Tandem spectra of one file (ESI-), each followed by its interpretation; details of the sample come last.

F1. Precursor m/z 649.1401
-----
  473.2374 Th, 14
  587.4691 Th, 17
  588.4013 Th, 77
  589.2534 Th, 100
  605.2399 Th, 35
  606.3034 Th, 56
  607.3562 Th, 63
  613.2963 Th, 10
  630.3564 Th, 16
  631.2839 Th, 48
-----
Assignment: Ion formula probably C29H29O17-. This scan alone may not settle the call. Much of the strong signal is not assigned to this ion. Eluted at 2974 s. Collision energy 35.

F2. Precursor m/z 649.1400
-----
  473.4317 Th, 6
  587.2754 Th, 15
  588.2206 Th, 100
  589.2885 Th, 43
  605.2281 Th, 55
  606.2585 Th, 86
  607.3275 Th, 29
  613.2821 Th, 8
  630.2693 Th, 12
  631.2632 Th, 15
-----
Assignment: Ion formula probably C29H29O17-. This scan alone may not settle the call. Much of the strong signal is not assigned to this ion. Eluted at 2976 s. Collision energy 35.

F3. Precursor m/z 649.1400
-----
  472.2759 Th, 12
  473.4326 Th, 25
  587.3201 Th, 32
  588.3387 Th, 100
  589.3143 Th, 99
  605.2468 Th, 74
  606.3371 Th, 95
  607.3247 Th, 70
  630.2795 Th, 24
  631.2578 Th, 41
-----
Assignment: Ion formula probably C29H29O17-. This scan alone may not settle the call. Much of the strong signal is not assigned to this ion. Eluted at 2977 s. Collision energy 35.

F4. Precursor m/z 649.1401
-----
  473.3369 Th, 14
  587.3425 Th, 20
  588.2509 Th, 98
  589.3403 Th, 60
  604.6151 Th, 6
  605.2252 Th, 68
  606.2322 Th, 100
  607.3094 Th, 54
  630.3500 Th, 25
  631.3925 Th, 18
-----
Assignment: Ion formula probably C29H29O17-. This scan alone may not settle the call. Much of the strong signal is not assigned to this ion. Eluted at 2979 s. Collision energy 35.

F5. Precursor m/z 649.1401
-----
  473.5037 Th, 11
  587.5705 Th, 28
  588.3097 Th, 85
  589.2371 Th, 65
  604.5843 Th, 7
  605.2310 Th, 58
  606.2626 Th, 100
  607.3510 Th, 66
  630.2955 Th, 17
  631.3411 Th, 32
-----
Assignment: Ion formula probably C29H29O17-. This scan alone may not settle the call. Much of the strong signal is not assigned to this ion. Eluted at 2981 s. Collision energy 35.

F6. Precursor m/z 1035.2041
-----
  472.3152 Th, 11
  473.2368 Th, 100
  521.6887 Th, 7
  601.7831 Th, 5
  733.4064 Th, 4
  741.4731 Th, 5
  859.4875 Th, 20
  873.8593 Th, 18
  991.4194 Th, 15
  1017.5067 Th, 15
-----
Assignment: Ion formula probably C48H43O26-. Eluted at 2996 s. Collision energy 35.

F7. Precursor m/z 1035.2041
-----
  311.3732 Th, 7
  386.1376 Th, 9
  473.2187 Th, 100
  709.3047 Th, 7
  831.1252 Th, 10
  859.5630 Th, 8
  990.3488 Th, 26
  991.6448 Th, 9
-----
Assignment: Ion formula probably C48H43O26-. Eluted at 2997 s. Collision energy 35.

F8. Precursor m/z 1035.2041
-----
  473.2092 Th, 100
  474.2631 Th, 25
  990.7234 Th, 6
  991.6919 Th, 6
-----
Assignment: Ion formula probably C48H43O26-. This scan alone may not settle the call. Eluted at 2998 s. Collision energy 35.

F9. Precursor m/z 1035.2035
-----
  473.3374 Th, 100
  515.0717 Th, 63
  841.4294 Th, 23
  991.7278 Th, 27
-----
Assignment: Ion formula probably C48H43O26-. This scan alone may not settle the call. Much of the strong signal is not assigned to this ion. Eluted at 2999 s. Collision energy 35.

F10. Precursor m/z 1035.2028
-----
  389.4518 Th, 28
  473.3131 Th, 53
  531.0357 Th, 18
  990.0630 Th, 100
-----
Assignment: Ion formula probably C48H43O26-. This scan alone may not settle the call. Much of the strong signal is not assigned to this ion. Eluted at 3001 s. Collision energy 35.

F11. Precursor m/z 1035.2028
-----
  473.2265 Th, 100 C37H29-
  474.1824 Th, 78 C32H26O4-•
  947.7109 Th, 5
  991.8351 Th, 13
-----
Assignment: Ion formula probably C48H43O26-. Eluted at 3001 s. Collision energy 35.

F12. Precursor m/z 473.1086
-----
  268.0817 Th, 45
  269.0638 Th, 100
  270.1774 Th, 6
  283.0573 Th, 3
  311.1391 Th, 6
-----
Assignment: Ion formula C23H21O11-; adduct and structure open. This scan alone may not settle the call. Much of the strong signal is not assigned to this ion. Eluted at 3002 s. Collision energy 35.

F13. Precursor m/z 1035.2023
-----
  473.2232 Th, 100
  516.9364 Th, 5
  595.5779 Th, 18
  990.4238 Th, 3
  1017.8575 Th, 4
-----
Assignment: Ion formula probably C48H43O26-. Eluted at 3003 s. Collision energy 35.

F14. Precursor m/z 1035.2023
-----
  473.2144 Th, 100 C33H29O3-
  474.2550 Th, 82 C34H34O2-•
  947.5320 Th, 7
  991.6036 Th, 10
-----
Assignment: Ion formula probably C48H43O26-. This scan alone may not settle the call. Eluted at 3003 s. Collision energy 35.

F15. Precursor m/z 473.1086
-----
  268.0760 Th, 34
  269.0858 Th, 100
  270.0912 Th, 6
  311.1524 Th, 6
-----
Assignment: Ion formula C23H21O11-; adduct and structure open. This scan alone may not settle the call. Eluted at 3004 s. Collision energy 35.

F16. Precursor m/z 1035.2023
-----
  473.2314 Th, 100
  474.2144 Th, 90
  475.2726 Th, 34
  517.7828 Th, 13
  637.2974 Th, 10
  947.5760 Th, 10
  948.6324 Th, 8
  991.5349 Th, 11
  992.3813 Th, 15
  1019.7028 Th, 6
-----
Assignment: Ion formula probably C48H43O26-. This scan alone may not settle the call. Eluted at 3004 s. Collision energy 35.

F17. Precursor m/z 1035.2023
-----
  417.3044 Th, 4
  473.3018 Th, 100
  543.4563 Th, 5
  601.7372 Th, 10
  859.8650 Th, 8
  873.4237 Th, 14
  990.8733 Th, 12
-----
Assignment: Ion formula probably C48H43O26-. This scan alone may not settle the call. Eluted at 3005 s. Collision energy 35.

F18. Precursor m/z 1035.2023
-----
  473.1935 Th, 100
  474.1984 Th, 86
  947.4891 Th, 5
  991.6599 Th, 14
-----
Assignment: Ion formula probably C48H43O26-. This scan alone may not settle the call. Eluted at 3006 s. Collision energy 35.

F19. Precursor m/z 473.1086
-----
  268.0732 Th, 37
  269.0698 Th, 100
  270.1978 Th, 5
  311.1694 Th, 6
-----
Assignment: Ion formula C23H21O11-; adduct and structure open. This scan alone may not settle the call. Much of the strong signal is not assigned to this ion. Eluted at 3006 s. Collision energy 35.

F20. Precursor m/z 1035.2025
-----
  471.2815 Th, 6
  473.1837 Th, 100 C25H29O9-
  904.6748 Th, 7
  948.8174 Th, 19
  990.8942 Th, 5
  1017.3914 Th, 15
-----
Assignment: Ion formula probably C48H43O26-. Eluted at 3007 s. Collision energy 35.

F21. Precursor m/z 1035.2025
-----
  473.2315 Th, 100 C30H33O5-
  474.2050 Th, 79 C29H30O6-•
  947.7953 Th, 4
  991.7046 Th, 11
-----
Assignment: Ion formula probably C48H43O26-. This scan alone may not settle the call. Eluted at 3007 s. Collision energy 35.

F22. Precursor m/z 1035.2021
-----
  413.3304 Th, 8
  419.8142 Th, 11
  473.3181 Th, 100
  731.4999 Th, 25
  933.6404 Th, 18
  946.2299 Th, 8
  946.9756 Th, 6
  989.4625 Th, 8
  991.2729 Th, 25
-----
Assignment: Ion formula probably C48H43O26-. This scan alone may not settle the call. Eluted at 3009 s. Collision energy 35.

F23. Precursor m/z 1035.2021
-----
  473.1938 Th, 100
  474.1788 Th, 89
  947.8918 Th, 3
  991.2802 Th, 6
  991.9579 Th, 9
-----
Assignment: Ion formula probably C48H43O26-. This scan alone may not settle the call. Eluted at 3009 s. Collision energy 35.

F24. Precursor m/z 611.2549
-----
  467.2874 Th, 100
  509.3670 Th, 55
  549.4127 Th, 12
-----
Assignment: Ion formula probably C26H43O16-. Eluted at 3010 s. Collision energy 35.

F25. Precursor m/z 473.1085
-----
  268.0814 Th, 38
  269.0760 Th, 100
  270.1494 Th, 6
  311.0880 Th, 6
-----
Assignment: Ion formula C23H21O11-; adduct and structure open. This scan alone may not settle the call. Much of the strong signal is not assigned to this ion. Eluted at 3010 s. Collision energy 35.

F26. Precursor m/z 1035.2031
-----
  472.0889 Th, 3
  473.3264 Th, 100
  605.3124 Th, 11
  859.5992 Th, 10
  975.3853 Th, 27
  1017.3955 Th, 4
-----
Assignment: Ion formula probably C48H43O26-. This scan alone may not settle the call. Much of the strong signal is not assigned to this ion. Eluted at 3011 s. Collision energy 35.

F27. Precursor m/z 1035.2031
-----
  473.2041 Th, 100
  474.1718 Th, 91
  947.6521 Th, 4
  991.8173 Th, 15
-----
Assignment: Ion formula probably C48H43O26-. This scan alone may not settle the call. Eluted at 3011 s. Collision energy 35.

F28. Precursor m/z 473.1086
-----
  268.0754 Th, 35
  269.0656 Th, 100 C12H13O7-
  270.0975 Th, 8
  311.0636 Th, 7
-----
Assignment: Ion formula probably C23H21O11-. May be an in-source fragment. Eluted at 3012 s. Collision energy 35.

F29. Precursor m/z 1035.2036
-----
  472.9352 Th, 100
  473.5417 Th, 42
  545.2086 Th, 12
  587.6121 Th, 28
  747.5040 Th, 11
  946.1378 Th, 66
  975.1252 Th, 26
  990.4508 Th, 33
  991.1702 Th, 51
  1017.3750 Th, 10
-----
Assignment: Ion formula probably C48H43O26-. This scan alone may not settle the call. Eluted at 3013 s. Collision energy 35.

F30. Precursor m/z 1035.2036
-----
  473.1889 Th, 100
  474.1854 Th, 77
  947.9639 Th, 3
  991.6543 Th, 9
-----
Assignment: Ion formula probably C48H43O26-. Eluted at 3013 s. Collision energy 35.

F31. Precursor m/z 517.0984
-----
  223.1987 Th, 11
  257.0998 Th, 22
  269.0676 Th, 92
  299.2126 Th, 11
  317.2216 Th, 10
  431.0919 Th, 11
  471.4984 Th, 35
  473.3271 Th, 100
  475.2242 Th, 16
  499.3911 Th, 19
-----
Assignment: Ion formula probably C24H21O13-. Another ion of the same compound would help confirm this. Much of the strong signal is not assigned to this ion. Eluted at 3014 s. Collision energy 35.

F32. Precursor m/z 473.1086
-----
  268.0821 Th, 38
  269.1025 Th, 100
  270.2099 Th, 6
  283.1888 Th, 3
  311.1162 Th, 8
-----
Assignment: Ion formula probably C23H21O11-. May be an in-source fragment. Eluted at 3014 s. Collision energy 35.

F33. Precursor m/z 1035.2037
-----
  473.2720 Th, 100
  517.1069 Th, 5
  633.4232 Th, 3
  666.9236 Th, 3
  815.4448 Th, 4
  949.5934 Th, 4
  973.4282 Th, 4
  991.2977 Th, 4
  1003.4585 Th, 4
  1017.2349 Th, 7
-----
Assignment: Ion formula probably C48H43O26-. Eluted at 3015 s. Collision energy 35.

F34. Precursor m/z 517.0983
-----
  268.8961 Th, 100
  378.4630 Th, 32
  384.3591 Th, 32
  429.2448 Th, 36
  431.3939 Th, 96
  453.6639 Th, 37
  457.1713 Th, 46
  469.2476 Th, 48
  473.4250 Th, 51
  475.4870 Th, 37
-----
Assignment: Ion formula probably C24H21O13-. Another ion of the same compound would help confirm this. Much of the strong signal is not assigned to this ion. Eluted at 3015 s. Collision energy 35.

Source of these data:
Listed for the study as a whole: Petroselinum crispum, blank sample
Instrument: LTQ-FT (Thermo Fisher Scientific)
Sample metadata: organism: Petroselinum crispum; treatment: cultivation shelf grown; cultivar: Paramount; tissue: shoot
Title: LC-MS analysis of parsley
